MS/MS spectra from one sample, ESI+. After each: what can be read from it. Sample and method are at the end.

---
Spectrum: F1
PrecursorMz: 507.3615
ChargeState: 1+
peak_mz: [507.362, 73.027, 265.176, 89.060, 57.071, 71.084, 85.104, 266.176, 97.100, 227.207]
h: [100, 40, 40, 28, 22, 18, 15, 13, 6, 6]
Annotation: Small ions: 97.100 C7H13+, 89.060 C4H9O2+, 73.027 C3H5O2+, 71.084 C5H11+, 57.071 C4H9+. Possible markers: 89.060 (polyethylene glycol unit). Tentative formulas, best first: C25H51N2O8+, score 0.13. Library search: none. Retention 268 s.

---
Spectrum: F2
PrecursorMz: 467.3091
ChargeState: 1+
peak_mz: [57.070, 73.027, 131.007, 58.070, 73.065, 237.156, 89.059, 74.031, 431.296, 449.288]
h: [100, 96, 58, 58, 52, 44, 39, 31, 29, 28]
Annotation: Small ions: 89.059 C4H9O2+, 73.027 C3H5O2+, 57.070 C4H9+. Possible markers: 89.059 (polyethylene glycol unit). Formula: undetermined. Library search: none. Retention 270 s.

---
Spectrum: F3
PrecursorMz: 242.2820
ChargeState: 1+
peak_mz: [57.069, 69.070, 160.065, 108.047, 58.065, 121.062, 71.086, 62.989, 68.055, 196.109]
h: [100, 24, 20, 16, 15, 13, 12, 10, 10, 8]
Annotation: Composition C16H36N+; not identified further. Likely class: Organonitrogen compounds. This scan alone may not settle the call. (p = 0.98). Retention 280 s.

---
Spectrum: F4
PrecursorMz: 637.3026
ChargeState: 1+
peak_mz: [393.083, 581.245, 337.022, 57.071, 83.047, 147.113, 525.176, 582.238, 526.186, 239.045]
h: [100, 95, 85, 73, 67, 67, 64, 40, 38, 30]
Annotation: Neutral losses: C4H8 to 581.245. Fragments: 581.245 C29H43O8P2+, 525.176 C25H35O8P2+, 393.083 C15H23O8P2+, 57.071 C4H9+. [M+H]+ of C33H50O8P2; best candidate, uncertain: CC(C)(C)c1ccc(OP2(=O)OCC3(CO2)COP(=O)(Oc2ccc(C(C)(C)C)cc2C(C)(C)C)OC3)c(C(C)(C)C)c1. (p = 0.59). Retention 282 s.
Possible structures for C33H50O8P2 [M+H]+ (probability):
- CC(C)(C)c1ccc(OP2(=O)OCC3(CO2)COP(=O)(Oc2ccc(C(C)(C)C)cc2C(C)(C)C)OC3)c(C(C)(C)C)c1, p=0.59
- something else, p=0.41

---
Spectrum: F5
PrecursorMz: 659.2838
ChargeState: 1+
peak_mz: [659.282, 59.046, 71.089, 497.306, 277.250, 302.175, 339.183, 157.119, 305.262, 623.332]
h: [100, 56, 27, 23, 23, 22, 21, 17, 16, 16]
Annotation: Best ion formula, uncertain: C33H50NaO8P2+. Another ion of the same compound would help confirm this. Retention 282 s.

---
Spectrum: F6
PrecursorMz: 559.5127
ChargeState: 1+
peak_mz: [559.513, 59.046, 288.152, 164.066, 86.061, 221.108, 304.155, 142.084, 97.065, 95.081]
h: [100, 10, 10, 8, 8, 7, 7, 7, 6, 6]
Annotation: Small ions: 86.061 C4H8NO+. Formula: undetermined. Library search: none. Retention 283 s.

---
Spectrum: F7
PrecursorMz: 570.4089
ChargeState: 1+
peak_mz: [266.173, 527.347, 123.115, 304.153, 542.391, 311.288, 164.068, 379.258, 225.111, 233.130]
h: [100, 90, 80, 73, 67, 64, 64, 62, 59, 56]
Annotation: Formula: undetermined. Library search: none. Retention 288 s.

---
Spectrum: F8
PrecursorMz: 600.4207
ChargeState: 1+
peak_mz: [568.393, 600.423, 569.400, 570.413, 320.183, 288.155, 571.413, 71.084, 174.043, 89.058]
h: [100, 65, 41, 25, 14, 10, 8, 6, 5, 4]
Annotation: Neutral losses: CH2O to 570.413, CH4O to 568.393. C34H59NNaO6+; most likely C34H59NO6 as [M+Na]+. No structure assigned. This scan alone may not settle the call. (p = 0.77). Retention 290 s.

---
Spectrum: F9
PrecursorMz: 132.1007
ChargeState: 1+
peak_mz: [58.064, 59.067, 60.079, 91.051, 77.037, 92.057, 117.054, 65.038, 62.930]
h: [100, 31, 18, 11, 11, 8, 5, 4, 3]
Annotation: Composition C6H14NO2+; not identified further. This scan alone may not settle the call. (p = 0.96). Retention 294 s.
Possible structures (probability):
- Alanine betaine, CC(C(=O)[O-])[N+](C)(C)C as [M+H]+, p=0.30
- (2-methoxy-2-oxoethyl)-trimethylazanium, COC(=O)C[N+](C)(C)C as [M]+, p=0.06
- Beta-alanine betaine, C[N+](C)(C)CCC(=O)[O-] as [M+H]+, p=0.04
- (3-hydroxy-2-oxopropyl)-trimethylazanium, C[N+](C)(C)CC(=O)CO as [M]+, p=0.03
- something else, p=0.57

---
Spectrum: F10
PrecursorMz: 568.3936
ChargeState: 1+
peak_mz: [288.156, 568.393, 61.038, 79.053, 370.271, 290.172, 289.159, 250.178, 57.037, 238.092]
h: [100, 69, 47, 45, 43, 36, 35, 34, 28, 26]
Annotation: Tentative formulas, best first: C30H54N3O7+, score 0.25. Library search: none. Retention 295 s.

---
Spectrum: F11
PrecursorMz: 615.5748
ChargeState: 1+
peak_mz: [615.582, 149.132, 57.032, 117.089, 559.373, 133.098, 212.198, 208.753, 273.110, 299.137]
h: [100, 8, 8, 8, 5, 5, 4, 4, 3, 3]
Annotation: Small ions: 57.032 C3H5O+. Formula: undetermined. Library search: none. Retention 296 s.

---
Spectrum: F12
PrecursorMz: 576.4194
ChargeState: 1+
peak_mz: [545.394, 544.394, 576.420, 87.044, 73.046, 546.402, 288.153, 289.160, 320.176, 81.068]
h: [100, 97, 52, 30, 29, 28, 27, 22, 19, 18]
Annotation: Neutral losses: CH4O to 544.394. Small ions: 87.044 C4H7O2+. Formula: undetermined. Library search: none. Retention 297 s.

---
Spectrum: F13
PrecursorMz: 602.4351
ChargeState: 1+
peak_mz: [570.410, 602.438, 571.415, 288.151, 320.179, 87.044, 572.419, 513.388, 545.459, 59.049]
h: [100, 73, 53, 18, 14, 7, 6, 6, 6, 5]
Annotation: Neutral losses: CH4O to 570.410. Best ion formula, uncertain: C34H61NNaO6+. (p = 0.57). Retention 300 s.

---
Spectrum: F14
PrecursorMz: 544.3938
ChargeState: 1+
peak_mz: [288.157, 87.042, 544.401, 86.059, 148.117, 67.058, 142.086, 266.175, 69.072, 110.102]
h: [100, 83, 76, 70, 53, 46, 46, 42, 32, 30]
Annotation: Small ions: 87.042 C4H7O2+, 86.059 C4H8NO+. Formula: undetermined. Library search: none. Retention 307 s.

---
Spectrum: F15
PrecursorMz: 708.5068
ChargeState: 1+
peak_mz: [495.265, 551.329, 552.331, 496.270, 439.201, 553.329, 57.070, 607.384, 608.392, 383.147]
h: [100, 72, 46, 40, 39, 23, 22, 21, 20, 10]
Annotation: Small ions: 57.070 C4H9+. Formula: undetermined. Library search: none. Retention 350 s.

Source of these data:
Listed for the study as a whole: Scopulariopsis sp, Beauveria sp.
MS platform: 6545 Quadrupole Time-of-Flight
Preparation in this study: Fungal cultures on agar, extracted with ethyl acetate, analysed by LC-MS/MS on a 6545 Q-TOF (positive mode) for GNPS networking.
Study design: Extracts of many fungi co-isolated from a mullet fish gut were compared by GNPS molecular networking to find producers of scopularide lipodepsipeptides. The runs are extracts of different fungal isolates, with no replicated comparison groups.
Sample metadata: extract: ethyl acetate; strain: CMB-F318; material: fungal culture extract
Dataset: FISH LIBRARY Lipodepsipeptides
MassIVE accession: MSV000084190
